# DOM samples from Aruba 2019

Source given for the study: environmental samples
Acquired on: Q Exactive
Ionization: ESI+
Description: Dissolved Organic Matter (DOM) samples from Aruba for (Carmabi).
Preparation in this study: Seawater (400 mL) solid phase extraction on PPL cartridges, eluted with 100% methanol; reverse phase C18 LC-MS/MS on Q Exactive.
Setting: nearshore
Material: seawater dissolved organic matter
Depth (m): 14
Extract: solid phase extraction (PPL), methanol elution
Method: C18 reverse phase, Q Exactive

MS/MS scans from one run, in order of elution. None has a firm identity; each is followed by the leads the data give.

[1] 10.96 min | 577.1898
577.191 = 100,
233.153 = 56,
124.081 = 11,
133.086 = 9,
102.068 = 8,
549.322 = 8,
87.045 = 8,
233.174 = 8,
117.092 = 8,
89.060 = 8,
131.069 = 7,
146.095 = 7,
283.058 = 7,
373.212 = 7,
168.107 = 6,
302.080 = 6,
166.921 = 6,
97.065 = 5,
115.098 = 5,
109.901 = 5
Low-mass fragments fit 133.086 C6H13O3+, 117.092 C6H13O2+, 115.098 C4H11N4+, 97.065 C6H9O+, 89.060 C4H9O2+, 87.045 C4H7O2+. Possible markers: 133.086 (polyethylene glycol unit).

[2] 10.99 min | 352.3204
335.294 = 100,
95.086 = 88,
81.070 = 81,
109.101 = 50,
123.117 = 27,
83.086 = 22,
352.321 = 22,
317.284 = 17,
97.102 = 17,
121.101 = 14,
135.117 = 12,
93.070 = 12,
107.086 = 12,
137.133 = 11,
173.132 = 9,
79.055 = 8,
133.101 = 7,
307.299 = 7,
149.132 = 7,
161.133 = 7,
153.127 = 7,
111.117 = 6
Tentatively the lipid FA 22:3 (C22H38O2, [M+NH4]+).
Annotated peaks: 352.321 precursor | 335.294 C22H39O2+ | 317.284 C22H37O+ | 307.299 C21H39O+ | 173.132 C13H17+ | 161.133 C12H17+ | 153.127 C10H17O+ | 149.132 C11H17+ | 137.133 C10H17+ | 135.117 C10H15+ | 133.101 C10H13+ | 123.117 C9H15+ | 121.101 C9H13+ | 111.117 C8H15+ | 109.101 C8H13+ | 107.086 C8H11+ | 97.102 C7H13+ | 95.086 C7H11+ | 93.070 C7H9+ | 83.086 C6H11+ | 81.070 C6H9+ | 79.055 C6H7+

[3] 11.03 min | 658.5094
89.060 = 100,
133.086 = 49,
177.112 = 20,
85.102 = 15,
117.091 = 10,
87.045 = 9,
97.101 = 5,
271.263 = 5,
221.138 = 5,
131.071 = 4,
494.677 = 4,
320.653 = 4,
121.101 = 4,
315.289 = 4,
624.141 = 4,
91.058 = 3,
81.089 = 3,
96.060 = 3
[M+NH4]+ of C33H68O11; a weak lead is C13-Alcohol-10-ethoxylate, CCCCCCCCCCCCCOCCOCCOCCOCCOCCOCCOCCOCCOCCOCCO or something close to it. Class: Organooxygen compounds.
Annotated peaks: 315.289 C19H39O3+ | 271.263 C17H35O2+ | 221.138 C10H21O5+ | 177.112 C8H17O4+ | 133.086 C6H13O3+ | 131.071 C6H11O3+ | 121.101 C9H13+ | 117.091 C6H13O2+ | 97.101 C7H13+ | 89.060 C4H9O2+ | 87.045 C4H7O2+ | 85.102 C6H13+
Structure candidates for C33H68O11 [M+NH4]+, most likely first: 0.41 C13-Alcohol-10-ethoxylate, CCCCCCCCCCCCCOCCOCCOCCOCCOCCOCCOCCOCCOCCOCCO | 0.05 CC(C)CCCCCCCCCCOCCOCCOCCOCCOCCOCCOCCOCCOCCOCCO | 0.54 not listed

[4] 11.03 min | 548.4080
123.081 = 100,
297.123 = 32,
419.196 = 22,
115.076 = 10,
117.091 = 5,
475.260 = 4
Low-mass fragments fit 123.081 C8H11O+, 115.076 C6H11O2+.

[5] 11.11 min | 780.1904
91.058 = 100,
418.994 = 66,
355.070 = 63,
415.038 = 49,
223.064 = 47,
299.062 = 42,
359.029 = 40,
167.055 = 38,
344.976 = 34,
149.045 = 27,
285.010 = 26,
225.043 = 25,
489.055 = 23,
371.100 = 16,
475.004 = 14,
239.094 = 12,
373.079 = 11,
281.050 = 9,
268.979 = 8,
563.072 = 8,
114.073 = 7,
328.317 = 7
Reads as siloxane background ion.

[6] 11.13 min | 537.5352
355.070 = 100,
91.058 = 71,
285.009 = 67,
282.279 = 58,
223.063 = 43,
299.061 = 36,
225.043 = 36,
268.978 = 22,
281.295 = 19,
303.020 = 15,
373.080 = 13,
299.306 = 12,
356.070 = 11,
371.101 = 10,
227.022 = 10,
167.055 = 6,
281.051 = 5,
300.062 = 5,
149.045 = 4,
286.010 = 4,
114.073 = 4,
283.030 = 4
Reads as siloxane background ion.

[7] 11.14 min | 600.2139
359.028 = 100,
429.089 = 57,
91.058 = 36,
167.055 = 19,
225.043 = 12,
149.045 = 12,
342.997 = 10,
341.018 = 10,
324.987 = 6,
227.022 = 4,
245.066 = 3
Reads as siloxane background ion.

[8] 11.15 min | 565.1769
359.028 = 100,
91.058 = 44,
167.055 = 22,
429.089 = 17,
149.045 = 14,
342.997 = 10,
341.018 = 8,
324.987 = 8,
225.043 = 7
Reads as siloxane background ion.
